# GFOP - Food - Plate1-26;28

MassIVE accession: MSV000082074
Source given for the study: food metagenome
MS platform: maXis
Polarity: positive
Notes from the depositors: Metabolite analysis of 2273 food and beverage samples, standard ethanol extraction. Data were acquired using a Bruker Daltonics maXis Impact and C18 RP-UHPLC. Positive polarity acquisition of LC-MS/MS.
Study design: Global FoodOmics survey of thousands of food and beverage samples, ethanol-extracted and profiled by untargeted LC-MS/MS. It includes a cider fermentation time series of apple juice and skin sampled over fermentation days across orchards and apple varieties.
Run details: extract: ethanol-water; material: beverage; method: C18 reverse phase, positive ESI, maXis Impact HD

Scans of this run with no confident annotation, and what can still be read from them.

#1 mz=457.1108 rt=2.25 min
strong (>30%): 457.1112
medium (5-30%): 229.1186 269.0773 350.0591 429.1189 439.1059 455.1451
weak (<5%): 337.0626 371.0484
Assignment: Composition C21H22NaO10+; not identified further. Another ion of the same compound would help confirm this.

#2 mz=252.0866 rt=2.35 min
strong (>30%): 91.0553 [C7H7+ loss of C5H7NO5] 134.0450 [C4H8NO4+ loss of C8H6O]
medium (5-30%): 74.0258 88.0402 [C3H6NO2+ loss of C9H8O3] 92.0587 116.0346 [C4H6NO3+ loss of C8H8O2]
weak (<5%): 89.0438 98.0279 136.0770
Assignment: Likely formula C12H13NO5 ([M+H]+, ion C12H14NO5+). A better scan would help confirm this.

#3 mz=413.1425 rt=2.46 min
strong (>30%): 127.0391 [C6H7O3+] 136.0615 [C5H6N5+] 162.0409 [C6H4N5O+] 281.0979 [C9H17N2O8+ loss of C6H4N4]
medium (5-30%): 103.0402 109.0263 145.0511 [C7H5N4+] 163.0605 [C6H11O5+] 181.0509 290.7668
Assignment: [M+H]+ of C15H20N6O8; best candidate, uncertain: N6-Threonylcarbamoyladenosine, CC(O)C(NC(=O)Nc1ncnc2c1ncn2C1OC(CO)C(O)C1O)C(=O)O. Likely class: Purine nucleosides.
Possible structures for C15H20N6O8 [M+H]+ (probability): 0.65 N6-Threonylcarbamoyladenosine, CC(O)C(NC(=O)Nc1ncnc2c1ncn2C1OC(CO)C(O)C1O)C(=O)O | 0.04 CC(O)C(NC(=O)Nc1ncnc2nc[nH]c12)C(=O)OC1OC(CO)C(O)C1O | 0.31 not listed

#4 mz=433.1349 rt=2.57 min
strong (>30%): 127.0391 [C6H7O3+] 165.0915 [C10H13O2+]
medium (5-30%): 128.0399 181.0509 239.0680 241.0793 283.0858 363.0403
weak (<5%): 164.0868 265.0735
Assignment: Tentative composition C18H25O12+. Another ion of the same compound would help confirm this.

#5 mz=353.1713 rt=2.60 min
strong (>30%): 120.0800 [C8H10N+] 142.0852 170.0815 [C8H12NO3+ loss of C9H13NO3] 232.0961 [C13H14NO3+ loss of C4H11NO3] 278.1015 [C14H16NO5+ loss of C3H9NO]
medium (5-30%): 96.0816 [C6H10N+] 124.0766 [C7H10NO+] 142.9371 166.0855 [C9H12NO2+ loss of C8H13NO4] 271.0912
Assignment: Tentative composition C17H25N2O6+.

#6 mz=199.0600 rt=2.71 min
strong (>30%): 125.0227 [C6H5O3+ loss of C3H6O2] 140.0469 [C7H8O3+•]
medium (5-30%): 95.0499 [C6H7O+ loss of C3H4O4] 97.0287 [C5H5O2+ loss of C4H6O3] 105.0451 108.0225 109.0289 [C6H5O2+ loss of C3H6O3] 141.0500 154.0611 181.0507
Assignment: [M+H]+ of C9H10O5; best candidate, uncertain: Syringic acid, COc1cc(C(=O)O)cc(OC)c1O. Likely class: Benzene and substituted derivatives.
Possible structures for C9H10O5 [M+H]+ (probability): 0.56 Syringic acid, COc1cc(C(=O)O)cc(OC)c1O | 0.44 not listed

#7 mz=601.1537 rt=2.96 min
strong (>30%): 439.0997 [C21H20NaO9+ loss of C6H10O5] 601.1545 [C27H30NaO14+ (precursor)]
medium (5-30%): 181.0510 277.0473 [C15H10NaO4+] 440.1013 599.2324
weak (<5%): 205.0883 255.0662 441.1012 443.1489
Assignment: Likely formula C27H30O14 ([M+Na]+, ion C27H30NaO14+). Another ion of the same compound would help confirm this.

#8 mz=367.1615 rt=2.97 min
strong (>30%): 147.0912 [C9H11N2+] 281.1494 [C14H21N2O4+ loss of C2H2N2O2] 350.1342 [C16H20N3O6+ loss of NH3]
medium (5-30%): 203.0499 271.1086 [C15H15N2O3+ loss of CH8N2O3] 282.1523 324.1566 [C15H22N3O5+ loss of HNCO]
weak (<5%): 148.0919 263.1342 [C9H19N4O5+ loss of C7H4O] 365.1073
Assignment: Likely formula C16H22N4O6 ([M+H]+, ion C16H23N4O6+).

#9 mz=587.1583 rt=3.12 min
strong (>30%): 461.1274 587.1583 [C23H32NaO16+ (precursor)]
medium (5-30%): 329.0840 [C12H18NaO9+] 399.1264 [C16H24NaO10+ loss of C7H8O6] 462.1299
weak (<5%): 127.0389 [C6H7O3+] 185.0409 317.0846 [C11H18NaO9+] 443.1183 [C19H23O12+ loss of C4H9NaO4] 525.1569 [C22H30NaO13+ loss of CH2O3]
Assignment: Tentatively Cc1occc(=O)c1OC1OC(COC(=O)CC(C)(O)CC(=O)O)C(O)C(O)C1OC1OCC(O)(CO)C1O or a related isomer (C23H32O16, [M+Na]+). Likely class: Saccharolipids.
Possible structures for C23H32O16 [M+Na]+ (probability): 0.68 Cc1occc(=O)c1OC1OC(COC(=O)CC(C)(O)CC(=O)O)C(O)C(O)C1OC1OCC(O)(CO)C1O | 0.32 not listed

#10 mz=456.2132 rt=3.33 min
strong (>30%): 254.1183 [C16H16NO2+] 269.1281 [C16H17N2O2+ loss of C8H13NO4] 315.1342 [C17H19N2O4+ loss of C7H11NO2]
medium (5-30%): 119.0734 [C8H9N+•] 252.1006 270.1322 298.1073 [C17H16NO4+ loss of C7H14N2O2] 316.1391 383.1971 [C22H27N2O4+ loss of C2H3NO2] 428.2171 [C23H30N3O5+ loss of CO]
Assignment: Tentatively Renieramide, CC(C)CC1NC(=O)C(N)Cc2ccc(O)c(c2)Oc2ccc(cc2)CC(C(=O)O)NC1=O or a related isomer (C24H29N3O6, [M+H]+). Likely class: Carboxylic acids and derivatives.
Possible structures for C24H29N3O6 [M+H]+ (probability): 0.35 Renieramide, CC(C)CC1NC(=O)C(N)Cc2ccc(O)c(c2)Oc2ccc(cc2)CC(C(=O)O)NC1=O | 0.07 CCC(C)C1NC(=O)C(N)Cc2ccc(O)c(c2)Oc2ccc(cc2)CC(C(=O)O)NC1=O (in silico) | 0.58 not listed

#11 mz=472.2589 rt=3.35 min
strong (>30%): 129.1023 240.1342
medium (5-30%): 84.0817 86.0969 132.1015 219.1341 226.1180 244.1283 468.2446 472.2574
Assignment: By mass alone: 129.1023 C6H13N2O+, 86.0969 C5H12N+.

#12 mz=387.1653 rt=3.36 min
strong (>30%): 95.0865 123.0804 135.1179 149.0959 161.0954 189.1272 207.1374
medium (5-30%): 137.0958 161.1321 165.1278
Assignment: By mass alone: 165.1278 C11H17O+, 161.1321 C12H17+, 149.0959 C10H13O+, 123.0804 C8H11O+.

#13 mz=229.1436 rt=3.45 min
strong (>30%): 91.0556 105.0708 [C8H9+ loss of C4H12O4] 119.0851 [C9H11+ loss of C3H10O4] 133.1018 [C10H13+ loss of C2H8O4]
medium (5-30%): 79.0567 93.0706 [C7H9+ loss of C5H12O4] 131.0861 [C10H11+ loss of C2H10O4] 147.1163 [C11H15+ loss of CH6O4] 151.1121 [C10H15O+ loss of C2H6O3] 175.1128 [C12H15O+ loss of 3 H2O]
Assignment: Likely formula C12H20O4 ([M+H]+, ion C12H21O4+).

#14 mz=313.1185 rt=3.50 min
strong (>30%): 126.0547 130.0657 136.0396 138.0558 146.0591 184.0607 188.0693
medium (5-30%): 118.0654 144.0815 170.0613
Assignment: By mass alone: 144.0815 C10H10N+, 130.0657 C9H8N+, 126.0547 C6H8NO2+, 118.0654 C8H8N+.

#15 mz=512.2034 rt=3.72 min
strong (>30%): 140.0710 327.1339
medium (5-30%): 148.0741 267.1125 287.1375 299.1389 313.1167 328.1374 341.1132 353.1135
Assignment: By mass alone: 140.0710 C7H10NO2+.
